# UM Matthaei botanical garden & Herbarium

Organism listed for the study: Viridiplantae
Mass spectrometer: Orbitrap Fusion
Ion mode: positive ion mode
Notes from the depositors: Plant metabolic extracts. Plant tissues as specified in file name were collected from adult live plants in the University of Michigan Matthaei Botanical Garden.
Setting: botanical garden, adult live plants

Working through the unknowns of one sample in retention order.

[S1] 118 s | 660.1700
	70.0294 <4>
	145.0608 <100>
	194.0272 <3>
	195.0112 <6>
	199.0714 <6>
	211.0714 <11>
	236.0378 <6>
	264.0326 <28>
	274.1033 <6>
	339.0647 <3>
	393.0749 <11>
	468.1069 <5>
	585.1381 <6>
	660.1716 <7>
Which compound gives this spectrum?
C26H34N3O15S+; most likely C26H33N3O15S as [M+H]+. No structure assigned. Class: Carboxylic acids and derivatives.
Annotated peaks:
145.0608: C5H9N2O3+
195.0112: C9H7O3S+
199.0714: C8H11N2O4+
211.0714: C9H11N2O4+
236.0378: C11H10NO3S+
264.0326: C12H10NO4S+
274.1033: C10H16N3O6+
393.0749: C17H17N2O7S+
468.1069: C19H22N3O9S+ (C7H12O6 lost)
585.1381: C24H29N2O13S+ (C2H5NO2 lost)
660.1716: precursor

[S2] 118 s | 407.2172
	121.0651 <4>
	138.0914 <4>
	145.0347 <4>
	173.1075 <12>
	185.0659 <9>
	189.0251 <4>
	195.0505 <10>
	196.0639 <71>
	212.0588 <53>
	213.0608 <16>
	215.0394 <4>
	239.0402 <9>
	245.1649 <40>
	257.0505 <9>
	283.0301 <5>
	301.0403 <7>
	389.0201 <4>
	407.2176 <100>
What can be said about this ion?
Precursor loses C6H10O5 to 245.1649. Low-mass fragments fit 173.1075 C11H13N2+, 138.0914 C8H12NO+, 121.0651 C8H9O+. Ranked ion formulas (unconfirmed): C21H31N2O6+ (49% of fragment height). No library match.

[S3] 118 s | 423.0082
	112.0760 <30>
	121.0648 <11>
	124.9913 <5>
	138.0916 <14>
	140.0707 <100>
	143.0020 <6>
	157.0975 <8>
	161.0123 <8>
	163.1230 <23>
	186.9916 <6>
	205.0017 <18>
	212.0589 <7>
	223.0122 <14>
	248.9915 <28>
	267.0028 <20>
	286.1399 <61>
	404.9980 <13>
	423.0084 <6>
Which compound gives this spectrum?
Precursor loses H2O to 404.9980. Low-mass fragments fit 163.1230 C10H15N2+, 157.0975 C7H13N2O2+, 140.0707 C7H10NO2+, 138.0916 C8H12NO+, 121.0648 C8H9O+, 112.0760 C6H10NO+. No confident formula. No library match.

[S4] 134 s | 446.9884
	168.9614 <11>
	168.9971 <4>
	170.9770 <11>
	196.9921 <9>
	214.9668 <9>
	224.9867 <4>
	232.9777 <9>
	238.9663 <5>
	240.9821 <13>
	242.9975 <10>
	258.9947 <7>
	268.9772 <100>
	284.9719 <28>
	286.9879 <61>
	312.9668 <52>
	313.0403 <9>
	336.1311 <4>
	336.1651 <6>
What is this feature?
Likely inorganic or metal-containing ion.

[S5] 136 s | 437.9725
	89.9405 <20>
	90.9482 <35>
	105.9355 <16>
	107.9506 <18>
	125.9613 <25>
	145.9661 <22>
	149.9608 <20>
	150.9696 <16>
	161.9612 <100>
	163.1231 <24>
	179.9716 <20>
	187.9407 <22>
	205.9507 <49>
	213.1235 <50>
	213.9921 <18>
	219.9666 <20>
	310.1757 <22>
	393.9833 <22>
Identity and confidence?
Likely inorganic or metal-containing ion.

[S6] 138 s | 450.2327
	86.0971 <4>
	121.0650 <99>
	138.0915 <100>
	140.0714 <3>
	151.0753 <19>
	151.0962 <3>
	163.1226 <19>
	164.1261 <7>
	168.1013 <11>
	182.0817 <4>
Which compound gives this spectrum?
Low-mass fragments fit 163.1226 C10H15N2+, 138.0915 C8H12NO+, 121.0650 C8H9O+. No confident formula. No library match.

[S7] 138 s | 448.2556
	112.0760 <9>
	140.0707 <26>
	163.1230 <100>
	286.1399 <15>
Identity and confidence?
Low-mass fragments fit 163.1230 C10H15N2+, 140.0707 C7H10NO2+, 112.0760 C6H10NO+. Ranked ion formulas (unconfirmed): C22H34N5O5+ (95% of fragment height). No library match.

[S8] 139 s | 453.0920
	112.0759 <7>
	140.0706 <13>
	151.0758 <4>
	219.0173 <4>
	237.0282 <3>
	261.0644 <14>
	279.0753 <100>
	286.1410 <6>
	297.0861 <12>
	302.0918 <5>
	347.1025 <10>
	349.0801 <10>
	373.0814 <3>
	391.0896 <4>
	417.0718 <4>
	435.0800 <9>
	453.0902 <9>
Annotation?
Low-mass fragments fit 140.0706 C7H10NO2+, 112.0759 C6H10NO+. Ranked ion formulas (unconfirmed): C14H21N4O11S+ (89% of fragment height). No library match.
